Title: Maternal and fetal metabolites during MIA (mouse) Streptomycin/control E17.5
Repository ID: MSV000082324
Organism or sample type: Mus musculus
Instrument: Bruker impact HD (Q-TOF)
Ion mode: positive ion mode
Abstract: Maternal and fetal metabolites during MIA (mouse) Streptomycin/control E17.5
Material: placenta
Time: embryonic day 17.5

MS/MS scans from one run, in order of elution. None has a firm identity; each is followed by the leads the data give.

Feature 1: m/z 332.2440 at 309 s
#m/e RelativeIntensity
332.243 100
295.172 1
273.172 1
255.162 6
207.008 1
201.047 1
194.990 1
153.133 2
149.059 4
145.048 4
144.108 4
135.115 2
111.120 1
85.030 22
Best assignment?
Best ion formula, uncertain: C17H34NO5+. A better scan would help confirm this. Confidence 0.77.
Peaks: 85.030: C4H5O2+ | 273.172: C14H25O5+ loss of C3H9N | 332.243: C17H34NO5+ (precursor)

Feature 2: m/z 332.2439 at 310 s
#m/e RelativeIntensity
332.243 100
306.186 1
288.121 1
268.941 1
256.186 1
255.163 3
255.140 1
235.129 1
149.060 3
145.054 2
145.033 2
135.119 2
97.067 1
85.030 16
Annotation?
Best ion formula, uncertain: C17H34NO5+.

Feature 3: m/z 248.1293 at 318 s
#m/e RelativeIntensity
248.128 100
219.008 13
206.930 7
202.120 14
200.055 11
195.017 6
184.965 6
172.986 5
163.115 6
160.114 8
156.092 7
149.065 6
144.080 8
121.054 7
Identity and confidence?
Best ion formula, uncertain: C14H18NO3+. A better scan would help confirm this.

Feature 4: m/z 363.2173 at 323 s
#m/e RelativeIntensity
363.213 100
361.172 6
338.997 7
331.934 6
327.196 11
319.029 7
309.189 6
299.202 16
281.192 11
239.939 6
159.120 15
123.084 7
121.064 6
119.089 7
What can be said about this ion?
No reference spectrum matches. No formula scored well. Losses from the precursor: 2 H2O to 327.196, CH2O2 + H2O to 299.202.

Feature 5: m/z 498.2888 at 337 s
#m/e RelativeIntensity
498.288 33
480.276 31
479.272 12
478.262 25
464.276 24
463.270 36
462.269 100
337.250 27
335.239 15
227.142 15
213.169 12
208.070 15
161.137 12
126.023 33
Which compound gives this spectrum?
Composition C26H44NO6S+; not identified further.

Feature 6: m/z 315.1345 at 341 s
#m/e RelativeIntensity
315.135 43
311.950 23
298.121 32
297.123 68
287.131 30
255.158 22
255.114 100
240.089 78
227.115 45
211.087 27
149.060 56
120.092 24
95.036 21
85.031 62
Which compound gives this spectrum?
Ion C17H19N2O4+, likely [M+H]+ of C17H18N2O4; structure open.

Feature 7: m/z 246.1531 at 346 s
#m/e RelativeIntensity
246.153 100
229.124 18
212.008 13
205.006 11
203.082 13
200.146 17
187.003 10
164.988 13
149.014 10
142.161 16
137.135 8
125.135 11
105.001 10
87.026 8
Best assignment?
Composition C12H24NO2S+; not identified further. A better scan would help confirm this.

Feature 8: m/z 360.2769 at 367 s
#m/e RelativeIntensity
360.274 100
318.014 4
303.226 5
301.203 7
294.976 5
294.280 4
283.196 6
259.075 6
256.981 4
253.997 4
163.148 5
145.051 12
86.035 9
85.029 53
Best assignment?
Best ion formula, uncertain: C19H38NO5+. A better scan would help confirm this. Confidence 0.75.
Peaks: 85.029: C4H5O2+ | 163.148: C12H19+ | 301.203: C16H29O5+ loss of C3H9N | 360.274: C19H38NO5+ (precursor)

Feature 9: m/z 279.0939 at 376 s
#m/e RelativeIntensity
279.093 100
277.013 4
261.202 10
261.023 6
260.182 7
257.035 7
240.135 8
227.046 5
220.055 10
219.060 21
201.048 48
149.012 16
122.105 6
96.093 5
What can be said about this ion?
[M+H]+ of C18H15OP; a weak lead is Triphenylphosphine oxide, O=P(c1ccccc1)(c1ccccc1)c1ccccc1 or something close to it.

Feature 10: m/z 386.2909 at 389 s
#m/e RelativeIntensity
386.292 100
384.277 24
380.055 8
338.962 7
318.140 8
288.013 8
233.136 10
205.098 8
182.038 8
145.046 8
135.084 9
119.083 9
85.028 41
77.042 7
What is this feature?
Best ion formula, uncertain: C21H40NO5+.

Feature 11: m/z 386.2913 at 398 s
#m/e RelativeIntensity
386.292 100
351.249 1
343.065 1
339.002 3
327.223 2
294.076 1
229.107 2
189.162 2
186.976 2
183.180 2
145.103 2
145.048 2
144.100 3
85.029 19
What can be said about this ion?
Best ion formula, uncertain: C21H40NO5+. Likely class: Fatty Acyls. Confidence 0.80.
Peaks: 85.029: C4H5O2+ | 229.107: C11H17O5+ | 386.292: C21H40NO5+ (precursor)

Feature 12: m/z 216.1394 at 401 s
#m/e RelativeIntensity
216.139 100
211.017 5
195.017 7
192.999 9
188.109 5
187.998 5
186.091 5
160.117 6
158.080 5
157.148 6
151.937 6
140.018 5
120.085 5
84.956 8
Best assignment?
Best ion formula, uncertain: C14H18NO+. A better scan would help confirm this.

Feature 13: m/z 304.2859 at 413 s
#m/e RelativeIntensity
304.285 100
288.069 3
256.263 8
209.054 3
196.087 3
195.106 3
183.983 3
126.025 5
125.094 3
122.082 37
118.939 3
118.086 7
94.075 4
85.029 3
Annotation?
Best ion formula, uncertain: C17H38NO3+. Confidence 0.57.
Peaks: 85.029: C4H5O2+ | 118.086: C5H12NO2+ | 122.082: C4H12NO3+ | 256.263: C16H34NO+ loss of CH4O2 | 304.285: C17H38NO3+ (precursor)

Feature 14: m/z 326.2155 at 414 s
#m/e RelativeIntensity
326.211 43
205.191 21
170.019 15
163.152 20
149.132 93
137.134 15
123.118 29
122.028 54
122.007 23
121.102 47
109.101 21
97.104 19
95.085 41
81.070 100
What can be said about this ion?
Ion C18H32NO2S+, likely [M+H]+ of C18H31NO2S; structure open. Likely class: Prenol lipids. Confidence 0.71.
Possible structures for C18H31NO2S [M+H]+ (probability): S-farnesylcysteine, CC(C)=CCCC(C)=CCCC(C)=CCSCC(N)C(=O)O: 39% | CC(C)=CCCC(C)=CCCC(C)=CCNC(CS)C(=O)O: 11% | CC(C)=CCCC(C)=CCCC(C)=CCSCCC(=O)NO: 7% | other: 43%
Peaks: 81.070: C6H9+ | 95.085: C7H11+ | 109.101: C8H13+ | 121.102: C9H13+ | 122.007: C6H4NS+ | 122.028: C3H8NO2S+ | 149.132: C11H17+

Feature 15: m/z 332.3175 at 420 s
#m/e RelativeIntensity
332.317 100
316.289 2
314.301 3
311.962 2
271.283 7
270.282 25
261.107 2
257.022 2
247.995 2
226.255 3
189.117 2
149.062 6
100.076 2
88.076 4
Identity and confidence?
Composition C19H42NO3+; not identified further. A better scan would help confirm this.

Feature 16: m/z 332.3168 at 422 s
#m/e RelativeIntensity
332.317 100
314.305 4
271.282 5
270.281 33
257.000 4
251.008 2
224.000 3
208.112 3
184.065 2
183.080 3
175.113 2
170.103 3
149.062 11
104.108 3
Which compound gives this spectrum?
Best ion formula, uncertain: C19H42NO3+. Confidence 0.90.
Peaks: 104.108: C5H14NO+ | 270.281: C17H36NO+ loss of C2H6O2 | 314.305: C19H40NO2+ loss of H2O | 332.317: C19H42NO3+ (precursor)

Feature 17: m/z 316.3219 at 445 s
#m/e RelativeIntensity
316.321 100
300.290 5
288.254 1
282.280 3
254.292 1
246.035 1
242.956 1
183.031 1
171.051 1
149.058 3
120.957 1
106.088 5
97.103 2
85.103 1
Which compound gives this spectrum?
Best ion formula, uncertain: C19H42NO2+.

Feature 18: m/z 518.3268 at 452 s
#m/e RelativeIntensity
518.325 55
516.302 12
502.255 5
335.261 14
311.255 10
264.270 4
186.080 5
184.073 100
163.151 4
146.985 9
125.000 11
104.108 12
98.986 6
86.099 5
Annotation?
Best ion formula, uncertain: C26H49NO7P+. Confidence 0.80.
Peaks: 104.108: C5H14NO+ | 125.000: C2H6O4P+ | 146.985: C4H4O4P+ | 184.073: C5H15NO4P+ | 264.270: C18H34N+ | 335.261: C21H35O3+ | 518.325: C26H49NO7P+ (precursor)

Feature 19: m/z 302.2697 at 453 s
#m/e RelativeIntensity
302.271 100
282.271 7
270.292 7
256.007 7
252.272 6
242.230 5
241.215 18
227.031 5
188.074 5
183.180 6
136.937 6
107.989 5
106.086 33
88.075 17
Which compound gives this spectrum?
Ion C17H36NO3+, likely [M+H]+ of C17H35NO3; structure open.

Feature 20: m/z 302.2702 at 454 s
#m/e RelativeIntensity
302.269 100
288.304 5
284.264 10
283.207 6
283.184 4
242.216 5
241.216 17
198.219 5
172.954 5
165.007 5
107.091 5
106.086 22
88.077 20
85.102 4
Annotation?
Ion C17H36NO3+, likely [M+H]+ of C17H35NO3; structure open.

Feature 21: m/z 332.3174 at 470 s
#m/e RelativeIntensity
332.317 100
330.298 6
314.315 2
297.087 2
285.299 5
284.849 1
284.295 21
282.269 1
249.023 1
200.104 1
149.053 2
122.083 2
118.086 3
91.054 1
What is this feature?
Best ion formula, uncertain: C19H42NO3+. A better scan would help confirm this. Confidence 0.85.
Peaks: 91.054: C7H7+ | 118.086: C5H12NO2+ | 284.295: C18H38NO+ loss of CH4O2 | 332.317: C19H42NO3+ (precursor)

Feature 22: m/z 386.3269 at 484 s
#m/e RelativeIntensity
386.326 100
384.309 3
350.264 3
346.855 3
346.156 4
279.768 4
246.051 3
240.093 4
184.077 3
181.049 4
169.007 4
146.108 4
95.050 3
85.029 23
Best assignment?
Best ion formula, uncertain: C22H44NO4+.

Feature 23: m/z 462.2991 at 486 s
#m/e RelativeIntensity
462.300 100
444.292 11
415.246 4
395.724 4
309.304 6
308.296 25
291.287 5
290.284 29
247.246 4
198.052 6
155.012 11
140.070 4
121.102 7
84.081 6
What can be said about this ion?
Best ion formula, uncertain: C23H45NO6P+.

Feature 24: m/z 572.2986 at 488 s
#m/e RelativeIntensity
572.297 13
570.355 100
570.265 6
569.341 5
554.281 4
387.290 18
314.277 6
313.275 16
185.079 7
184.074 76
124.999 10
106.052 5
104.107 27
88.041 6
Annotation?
Best ion formula, uncertain: C28H47NO9P+. A better scan would help confirm this. Confidence 0.90.
Peaks: 104.107: C5H14NO+ | 124.999: C2H6O4P+ | 184.074: C5H15NO4P+ | 313.275: C19H37O3+ | 387.290: C25H39O3+ | 572.297: C28H47NO9P+ (precursor)

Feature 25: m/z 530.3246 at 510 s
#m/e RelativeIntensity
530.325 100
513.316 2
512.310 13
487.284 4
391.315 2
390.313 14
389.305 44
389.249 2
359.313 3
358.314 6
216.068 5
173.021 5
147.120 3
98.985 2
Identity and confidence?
Tentatively the lipid LPE 22:4 (C27H48NO7P, [M+H]+). A better scan would help confirm this. Confidence 0.69.
Peaks: 98.985: H4O4P+ | 173.021: C3H10O6P+ | 389.305: C25H41O3+ | 390.313: C21H45NO3P+ | 487.284: C25H44O7P+ loss of C2H5N | 530.325: C27H49NO7P+ (precursor)

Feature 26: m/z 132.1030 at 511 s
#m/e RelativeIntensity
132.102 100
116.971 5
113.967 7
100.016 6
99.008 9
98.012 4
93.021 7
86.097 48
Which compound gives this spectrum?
[M+H]+ of C6H13NO2; a weak lead is Leucine, CC(C)CC(N)C(=O)O or something close to it. A better scan would help confirm this. Confidence 0.51.
Possible structures for C6H13NO2 [M+H]+ (probability): Leucine, CC(C)CC(N)C(=O)O: 51% | Isoleucine, CCC(C)C(N)C(=O)O: 6% | other: 43%
Peaks: 86.097: C5H12N+ loss of CH2O2 | 132.102: C6H14NO2+ (precursor)

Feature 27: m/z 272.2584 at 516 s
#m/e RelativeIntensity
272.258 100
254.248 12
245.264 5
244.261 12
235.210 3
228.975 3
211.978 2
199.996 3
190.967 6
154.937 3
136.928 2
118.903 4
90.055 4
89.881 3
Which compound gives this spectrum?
Best ion formula, uncertain: C16H34NO2+.

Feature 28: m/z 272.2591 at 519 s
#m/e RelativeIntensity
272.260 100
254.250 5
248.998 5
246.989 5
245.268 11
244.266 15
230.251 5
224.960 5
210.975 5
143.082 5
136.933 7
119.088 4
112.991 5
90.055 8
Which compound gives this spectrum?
Composition C16H34NO2+; not identified further.

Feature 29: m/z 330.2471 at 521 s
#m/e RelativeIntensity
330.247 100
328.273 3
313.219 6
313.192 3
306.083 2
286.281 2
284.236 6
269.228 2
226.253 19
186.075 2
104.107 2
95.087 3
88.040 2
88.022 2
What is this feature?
Best ion formula, uncertain: C18H36NO2S+. Confidence 0.59.
Peaks: 88.022: C3H6NS+ | 88.040: C3H6NO2+ | 95.087: C7H11+ | 104.107: C5H14NO+ | 226.253: C15H32N+ | 313.219: C18H33O2S+ loss of NH3 | 330.247: C18H36NO2S+ (precursor)
